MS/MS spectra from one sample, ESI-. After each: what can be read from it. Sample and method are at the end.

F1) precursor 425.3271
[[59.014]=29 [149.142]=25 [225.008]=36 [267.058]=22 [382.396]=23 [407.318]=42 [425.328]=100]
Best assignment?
Best ion formula, uncertain: C25H45O5-. A better scan would help confirm this. The spectrum may be mixed. Retention 3.8 min. Energy setting: 30.

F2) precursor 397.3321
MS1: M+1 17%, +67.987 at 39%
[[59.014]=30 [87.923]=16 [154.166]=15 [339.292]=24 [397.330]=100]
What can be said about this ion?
Best ion formula, uncertain: C24H45O4-. Retention 3.8 min. Energy setting: 30.

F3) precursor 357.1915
[[59.014]=100 [C2H3O2-] [69.039]=18 [74.967]=20 [87.009]=38 [C3H3O3-] [194.207]=20 [343.413]=18]
What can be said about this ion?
Best ion formula, uncertain: C18H29O7-. The spectrum may be mixed. Retention 3.8 min. Energy setting: 30.

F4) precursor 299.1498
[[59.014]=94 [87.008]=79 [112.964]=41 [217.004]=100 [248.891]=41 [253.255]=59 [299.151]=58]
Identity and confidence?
Best ion formula, uncertain: C15H23O6-. Another ion of the same compound would help confirm this. The spectrum may be mixed. Retention 3.8 min. Energy setting: 30.

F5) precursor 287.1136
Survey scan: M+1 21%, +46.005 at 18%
[[57.035]=8 [C3H5O-] [59.014]=100 [C2H3O2-] [66.084]=6 [87.009]=7 [C3H3O3-] [203.972]=12 [227.973]=8 [287.114]=16 [C13H19O7- precursor]]
Annotation?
Best ion formula, uncertain: C13H19O7-. Retention 3.8 min. Energy setting: 30.

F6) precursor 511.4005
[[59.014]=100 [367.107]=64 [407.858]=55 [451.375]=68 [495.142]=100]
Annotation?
Best ion formula, uncertain: C30H55O6-. A better scan would help confirm this. The spectrum may be mixed. Retention 3.8 min. Energy setting: 30.

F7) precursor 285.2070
[[59.014]=62 [C2H3O2-] [189.992]=20 [267.197]=37 [C16H27O3-] [285.208]=100 [C16H29O4- precursor]]
Best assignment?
Likely formula C16H30O4 ([M-H]-, ion C16H29O4-). The spectrum may be mixed. Retention 3.8 min. Energy setting: 30.

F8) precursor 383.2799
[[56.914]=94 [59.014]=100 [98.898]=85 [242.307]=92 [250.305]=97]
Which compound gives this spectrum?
Best ion formula, uncertain: C22H39O5-. The spectrum may be mixed. Retention 3.8 min. Energy setting: 30.

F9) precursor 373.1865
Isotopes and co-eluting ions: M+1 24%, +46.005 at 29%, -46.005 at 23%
[[59.014]=100 [C2H3O2-] [67.098]=19 [87.009]=24 [C3H3O3-] [99.046]=20 [C5H7O2-] [196.904]=22]
Best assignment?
Best ion formula, uncertain: C18H29O8-. Retention 3.8 min. Energy setting: 30.

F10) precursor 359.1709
[[59.014]=100 [C2H3O2-] [97.922]=9 [113.061]=9 [C6H9O2-] [228.744]=8 [277.216]=53 [282.348]=9]
What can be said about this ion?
Composition C17H27O8-; not identified further. A better scan would help confirm this. The spectrum may be mixed. Retention 3.8 min. Energy setting: 30.

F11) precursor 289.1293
[[53.899]=10 [59.014]=100 [C2H3O2-] [87.009]=12 [C3H3O3-] [101.024]=10 [C4H5O3-] [103.103]=9 [113.061]=13 [C6H9O2-] [154.175]=11 [197.092]=9 [228.975]=14 [258.941]=10 [289.131]=14 [C13H21O7- precursor]]
What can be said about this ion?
Best ion formula, uncertain: C13H21O7-. The spectrum may be mixed. Retention 3.8 min. Energy setting: 30.

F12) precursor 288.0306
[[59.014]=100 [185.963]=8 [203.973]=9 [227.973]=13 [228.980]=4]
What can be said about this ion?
Tentative formulas, best first: C11H12Cl2N3O2-, score 0.12. The spectrum may be mixed. Retention 3.8 min. Energy setting: 30.

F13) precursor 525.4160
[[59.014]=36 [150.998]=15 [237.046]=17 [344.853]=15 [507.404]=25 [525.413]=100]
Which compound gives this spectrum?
Best ion formula, uncertain: C31H57O6-. A better scan would help confirm this. The spectrum may be mixed. Retention 3.8 min. Energy setting: 30.

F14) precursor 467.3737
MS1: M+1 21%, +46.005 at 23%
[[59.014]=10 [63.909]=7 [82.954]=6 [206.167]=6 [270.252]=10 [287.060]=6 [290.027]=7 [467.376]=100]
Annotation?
Best ion formula, uncertain: C28H51O5-. A better scan would help confirm this. Retention 3.8 min. Energy setting: 30.

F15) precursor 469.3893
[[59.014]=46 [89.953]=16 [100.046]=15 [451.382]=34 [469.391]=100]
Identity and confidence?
Composition C28H53O5-; not identified further. A better scan would help confirm this. The spectrum may be mixed. Retention 3.8 min. Energy setting: 30.

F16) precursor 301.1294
[[59.014]=100 [C2H3O2-] [60.981]=21 [87.008]=24 [C3H3O3-] [91.999]=23 [257.230]=22 [301.130]=28 [C14H21O7- precursor]]
What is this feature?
Best ion formula, uncertain: C14H21O7-. A better scan would help confirm this. The spectrum may be mixed. Retention 3.8 min. Energy setting: 30.

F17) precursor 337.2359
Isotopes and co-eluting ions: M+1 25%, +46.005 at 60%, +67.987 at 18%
[[59.014]=13 [C2H3O2-] [255.233]=100 [C16H31O2-] [303.353]=12]
Identity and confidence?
Best ion formula, uncertain: C18H34NaO4-. Another ion of the same compound would help confirm this. Retention 3.8 min. Energy setting: 30.

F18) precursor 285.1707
[[57.034]=49 [C3H5O-] [59.014]=100 [C2H3O2-] [69.083]=47 [71.024]=44 [87.009]=67 [C3H3O3-] [267.200]=58 [285.172]=66 [C15H25O5- precursor]]
Annotation?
Best ion formula, uncertain: C15H25O5-. The spectrum may be mixed. Retention 3.8 min. Energy setting: 30.

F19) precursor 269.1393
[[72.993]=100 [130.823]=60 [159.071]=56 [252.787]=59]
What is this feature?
Best ion formula, uncertain: C14H21O5-. A better scan would help confirm this. The spectrum may be mixed. Retention 3.8 min. Energy setting: 30.

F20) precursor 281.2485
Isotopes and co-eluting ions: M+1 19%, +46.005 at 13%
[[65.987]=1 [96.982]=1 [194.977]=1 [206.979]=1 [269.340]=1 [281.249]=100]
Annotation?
Best ion formula, uncertain: C18H33O2-. A better scan would help confirm this. Retention 3.8 min. Energy setting: 30.

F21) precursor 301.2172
[[57.035]=13 [C3H5O-] [59.014]=41 [C2H3O2-] [129.054]=13 [131.945]=10 [257.227]=12 [C19H29-] [301.217]=100 [C20H29O2- precursor]]
Best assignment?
Likely formula C20H30O2 ([M-H]-, ion C20H29O2-). The spectrum may be mixed. Retention 3.8 min. Energy setting: 30.

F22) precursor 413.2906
[[59.014]=100 [C2H3O2-] [379.322]=29 [395.314]=31]
Which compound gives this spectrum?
Composition C23H41O6-; not identified further. A better scan would help confirm this. The spectrum may be mixed. Retention 3.8 min. Energy setting: 30.

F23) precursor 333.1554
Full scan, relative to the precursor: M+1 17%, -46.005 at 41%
[[59.014]=100 [C2H3O2-] [87.009]=46 [C3H3O3-] [95.051]=34 [293.120]=37 [333.153]=47 [C15H25O8- precursor]]
Which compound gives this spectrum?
Best ion formula, uncertain: C15H25O8-. Retention 3.8 min. Energy setting: 30.

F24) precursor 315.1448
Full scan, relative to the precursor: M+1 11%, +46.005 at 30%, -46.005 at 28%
[[59.014]=100 [C2H3O2-] [87.009]=38 [C3H3O3-] [315.143]=32 [C15H23O7- precursor]]
What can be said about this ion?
Best ion formula, uncertain: C15H23O7-. Retention 3.9 min. Energy setting: 30.

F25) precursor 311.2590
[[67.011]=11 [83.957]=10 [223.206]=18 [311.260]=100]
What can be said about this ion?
Best ion formula, uncertain: C19H35O3-. The spectrum may be mixed. Retention 3.9 min. Energy setting: 30.

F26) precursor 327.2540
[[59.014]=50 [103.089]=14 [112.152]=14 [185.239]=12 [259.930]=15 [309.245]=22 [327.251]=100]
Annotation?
Neutral losses: H2O to 309.245. The spectrum may be mixed. Retention 3.9 min. Energy setting: 30.

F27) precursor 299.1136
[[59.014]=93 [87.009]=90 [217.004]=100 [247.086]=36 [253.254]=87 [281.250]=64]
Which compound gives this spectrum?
Best ion formula, uncertain: C14H19O7-. A better scan would help confirm this. The spectrum may be mixed. Retention 3.9 min. Energy setting: 30.

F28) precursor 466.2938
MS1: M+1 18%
[[57.935]=21 [59.014]=37 [C2H3O2-] [61.988]=40 [119.936]=21 [150.123]=20 [160.162]=22 [269.248]=100 [C17H33O2-] [373.415]=23 [466.294]=24 [C22H45NO7P- precursor]]
Annotation?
Composition C22H45NO7P-; not identified further. Likely class: Glycerophospholipids. A better scan would help confirm this. Retention 3.9 min. Energy setting: 30.

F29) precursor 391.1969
[[59.014]=100 [C2H3O2-] [100.981]=32 [278.878]=26 [295.792]=32]
Identity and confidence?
Best ion formula, uncertain: C18H31O9-. The spectrum may be mixed. Retention 3.9 min. Energy setting: 30.

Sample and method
Mass spectrometer: Thermo Orbitrap ID-X Tribrid
Preparation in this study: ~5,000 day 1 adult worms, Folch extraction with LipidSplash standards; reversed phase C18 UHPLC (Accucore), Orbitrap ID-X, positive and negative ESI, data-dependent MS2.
Run type: pooled QC
Method: negative mode lipidomics, C18
Sample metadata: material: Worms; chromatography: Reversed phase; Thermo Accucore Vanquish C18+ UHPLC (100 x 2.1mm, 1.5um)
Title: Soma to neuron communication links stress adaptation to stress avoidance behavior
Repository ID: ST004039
